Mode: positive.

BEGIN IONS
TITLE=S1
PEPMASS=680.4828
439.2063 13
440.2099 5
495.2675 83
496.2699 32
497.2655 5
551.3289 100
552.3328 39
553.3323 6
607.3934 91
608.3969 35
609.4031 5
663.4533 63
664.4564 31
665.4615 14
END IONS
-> Likely Tris(2,4-di-tert-butylphenyl)phosphate, CC(C)(C)c1ccc(OP(=O)(Oc2ccc(C(C)(C)C)cc2C(C)(C)C)Oc2ccc(C(C)(C)C)cc2C(C)(C)C)c(C(C)(C)C)c1 (C42H63O4P, [M+NH4]+). Class: Organic phosphoric acids and derivatives. Eluted at 707 s.
Possible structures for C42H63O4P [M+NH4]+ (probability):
Tris(2,4-di-tert-butylphenyl)phosphate, CC(C)(C)c1ccc(OP(=O)(Oc2ccc(C(C)(C)C)cc2C(C)(C)C)Oc2ccc(C(C)(C)C)cc2C(C)(C)C)c(C(C)(C)C)c1, p=0.80
something else, p=0.20
Peaks:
663.4533 C42H64O4P+ (loss of NH3)
551.3289 C34H48O4P+
495.2675 C30H40O4P+

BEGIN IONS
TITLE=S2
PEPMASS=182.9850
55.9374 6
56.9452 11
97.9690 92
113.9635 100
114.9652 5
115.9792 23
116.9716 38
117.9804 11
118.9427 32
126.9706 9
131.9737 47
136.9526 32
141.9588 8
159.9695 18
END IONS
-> Likely inorganic or metal-containing ion. Eluted at 802 s.

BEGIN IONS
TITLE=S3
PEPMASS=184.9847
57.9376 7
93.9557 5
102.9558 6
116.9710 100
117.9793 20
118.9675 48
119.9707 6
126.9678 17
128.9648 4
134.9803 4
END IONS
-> Likely inorganic or metal-containing ion. Eluted at 718 s.

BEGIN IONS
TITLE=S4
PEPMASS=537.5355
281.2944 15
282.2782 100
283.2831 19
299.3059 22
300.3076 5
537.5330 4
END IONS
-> [M+H]+ of C34H68N2O2; a weak lead is N-[2-(hexadecanoylamino)ethyl]hexadecanamide, CCCCCCCCCCCCCCCC(=O)NCCNC(=O)CCCCCCCCCCCCCCC or something close to it. Class: Fatty Acyls. Eluted at 716 s.
Possible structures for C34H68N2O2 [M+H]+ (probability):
N-[2-(hexadecanoylamino)ethyl]hexadecanamide, CCCCCCCCCCCCCCCC(=O)NCCNC(=O)CCCCCCCCCCCCCCC, p=0.68
something else, p=0.32
Peaks:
537.5330 C34H69N2O2+ precursor
299.3059 C18H39N2O+
282.2782 C18H36NO+
281.2944 C18H37N2+

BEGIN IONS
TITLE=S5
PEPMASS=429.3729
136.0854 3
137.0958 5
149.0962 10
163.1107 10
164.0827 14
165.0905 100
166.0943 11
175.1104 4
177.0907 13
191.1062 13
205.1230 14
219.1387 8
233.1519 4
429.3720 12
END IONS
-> Ion C29H49O2+, likely [M+H]+ of C29H48O2; structure open. Class: Prenol lipids. Eluted at 660 s.
Possible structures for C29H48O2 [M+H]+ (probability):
C=C(C)CCCC(C)CCCC(C)CCCC1(C)CCc2c(C)c(O)c(C)c(C)c2O1, p=0.30
C=C(C)C(CCC(C)CCCC(C)C)CCC1(C)CCc2c(C)c(O)c(C)c(C)c2O1, p=0.03
something else, p=0.67
Peaks:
429.3720 C29H49O2+ precursor
219.1387 C14H19O2+
205.1230 C13H17O2+
191.1062 C12H15O2+
177.0907 C11H13O2+
165.0905 C10H13O2+
164.0827 C10H12O2+•
149.0962 C10H13O+
137.0958 C9H13O+

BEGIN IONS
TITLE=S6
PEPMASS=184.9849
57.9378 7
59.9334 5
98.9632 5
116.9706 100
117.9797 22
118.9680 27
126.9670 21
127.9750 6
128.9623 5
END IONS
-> Likely inorganic or metal-containing ion. Eluted at 684 s.

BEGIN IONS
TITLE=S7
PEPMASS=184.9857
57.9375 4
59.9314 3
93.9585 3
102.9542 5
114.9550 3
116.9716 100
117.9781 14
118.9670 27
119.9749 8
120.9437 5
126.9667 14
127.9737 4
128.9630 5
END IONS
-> Likely inorganic or metal-containing ion. Eluted at 749 s.

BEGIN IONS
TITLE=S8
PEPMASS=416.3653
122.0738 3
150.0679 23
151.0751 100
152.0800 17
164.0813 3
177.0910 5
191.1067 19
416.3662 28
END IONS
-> Tentative formulas, best first: C24H51NO2P+ (66% of fragment height). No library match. Eluted at 651 s.

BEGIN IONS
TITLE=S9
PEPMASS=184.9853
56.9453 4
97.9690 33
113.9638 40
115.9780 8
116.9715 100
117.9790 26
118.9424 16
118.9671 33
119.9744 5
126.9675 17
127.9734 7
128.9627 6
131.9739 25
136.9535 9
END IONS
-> Likely inorganic or metal-containing ion. Eluted at 797 s.

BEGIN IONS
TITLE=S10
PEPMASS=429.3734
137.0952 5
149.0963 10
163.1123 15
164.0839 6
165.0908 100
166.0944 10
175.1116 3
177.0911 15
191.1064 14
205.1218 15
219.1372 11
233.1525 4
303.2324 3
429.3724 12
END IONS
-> Ion C29H49O2+, likely [M+H]+ of C29H48O2; structure open. Class: Prenol lipids. Eluted at 793 s.
Possible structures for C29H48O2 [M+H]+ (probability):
C=C(C)CCCC(C)CCCC(C)CCCC1(C)CCc2c(C)c(O)c(C)c(C)c2O1, p=0.30
C=C(C)C(CCC(C)CCCC(C)C)CCC1(C)CCc2c(C)c(O)c(C)c(C)c2O1, p=0.03
something else, p=0.67
Peaks:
429.3724 C29H49O2+ precursor
219.1372 C14H19O2+
205.1218 C13H17O2+
191.1064 C12H15O2+
177.0911 C11H13O2+
165.0908 C10H13O2+
163.1123 C11H15O+
149.0963 C10H13O+
137.0952 C9H13O+

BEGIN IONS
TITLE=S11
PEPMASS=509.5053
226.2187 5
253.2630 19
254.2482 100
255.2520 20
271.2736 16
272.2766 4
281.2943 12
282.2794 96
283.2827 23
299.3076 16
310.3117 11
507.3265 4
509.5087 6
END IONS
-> [M+H]+ of C32H64N2O2; a weak lead is N-[2-(tetradecanoylamino)ethyl]hexadecanamide, CCCCCCCCCCCCCCCC(=O)NCCNC(=O)CCCCCCCCCCCCC or something close to it. Class: Fatty Acyls. Eluted at 669 s.
Possible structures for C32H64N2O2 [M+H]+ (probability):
N-[2-(tetradecanoylamino)ethyl]hexadecanamide, CCCCCCCCCCCCCCCC(=O)NCCNC(=O)CCCCCCCCCCCCC, p=0.50
something else, p=0.50
Peaks:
509.5087 C32H65N2O2+ precursor
282.2794 C18H36NO+
281.2943 C18H37N2+
271.2736 C16H35N2O+
254.2482 C16H32NO+
253.2630 C16H33N2+

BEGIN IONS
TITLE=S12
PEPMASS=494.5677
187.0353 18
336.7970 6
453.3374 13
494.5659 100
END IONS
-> Tentative composition C34H72N+. This scan alone may not settle the call. Eluted at 642 s.

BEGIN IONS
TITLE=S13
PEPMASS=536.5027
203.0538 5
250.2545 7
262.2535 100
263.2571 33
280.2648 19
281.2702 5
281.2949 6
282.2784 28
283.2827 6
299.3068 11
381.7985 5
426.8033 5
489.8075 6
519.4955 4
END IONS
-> Ion C34H66NO3+, likely [M+H]+ of C34H65NO3; structure open. This scan alone may not settle the call. Eluted at 657 s.
Peaks:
282.2784 C18H36NO+
262.2535 C18H32N+

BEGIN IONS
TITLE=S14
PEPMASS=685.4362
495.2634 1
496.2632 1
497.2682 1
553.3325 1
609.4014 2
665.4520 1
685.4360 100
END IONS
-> Tentative composition C42H63NaO4P+. This ion alone may not settle the call. Eluted at 706 s.

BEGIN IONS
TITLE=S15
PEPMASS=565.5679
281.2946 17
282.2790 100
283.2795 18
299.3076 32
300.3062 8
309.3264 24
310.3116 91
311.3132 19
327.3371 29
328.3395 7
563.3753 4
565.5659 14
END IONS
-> [M+H]+ of C36H72N2O2; a weak lead is N-[2-(hexadecanoylamino)ethyl]octadecanamide, CCCCCCCCCCCCCCCCCC(=O)NCCNC(=O)CCCCCCCCCCCCCCC or something close to it. Class: Fatty Acyls. Eluted at 784 s.
Possible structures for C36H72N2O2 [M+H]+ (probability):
N-[2-(hexadecanoylamino)ethyl]octadecanamide, CCCCCCCCCCCCCCCCCC(=O)NCCNC(=O)CCCCCCCCCCCCCCC, p=0.56
something else, p=0.44
Peaks:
565.5659 C36H73N2O2+ precursor
327.3371 C20H43N2O+
309.3264 C20H41N2+
282.2790 C18H36NO+
281.2946 C18H37N2+

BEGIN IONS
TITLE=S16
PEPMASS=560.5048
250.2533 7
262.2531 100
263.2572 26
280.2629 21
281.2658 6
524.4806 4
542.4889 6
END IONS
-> Tentatively the lipid Cer 36:4;O2 (C36H65NO3, [M+H]+). Eluted at 636 s.
Peaks:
280.2629 C18H34NO+
262.2531 C18H32N+
250.2533 C17H32N+

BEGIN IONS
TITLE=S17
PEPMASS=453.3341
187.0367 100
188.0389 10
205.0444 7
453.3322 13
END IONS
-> Tentative composition C28H46NaO3+. Eluted at 639 s.
Possible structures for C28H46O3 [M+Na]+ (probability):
Cc1c(O)cc2c(c1C=O)OC(C)(CCCC(C)CCCC(C)CCCC(C)C)CC2, p=0.11
Cc1cc(O)c(C=O)c2c1OC(C)(CCCC(C)CCCC(C)CCCC(C)C)CC2, p=0.10
CC(=O)c1c(O)ccc2c1OC(C)(CCCC(C)CCCC(C)CCCC(C)C)CC2, p=0.06
CC(=O)c1cc2c(cc1O)OC(C)(CCCC(C)CCCC(C)CCCC(C)C)CC2, p=0.04
something else, p=0.69
Peaks:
453.3322 C28H46NaO3+ precursor
187.0367 C9H8NaO3+

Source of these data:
Source given for the study: food metagenome
Acquired on: maXis
Method: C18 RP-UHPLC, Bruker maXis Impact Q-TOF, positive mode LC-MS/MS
Material: food and beverage
Extract: ethanol
Title: Global Foodomics dataset 3500
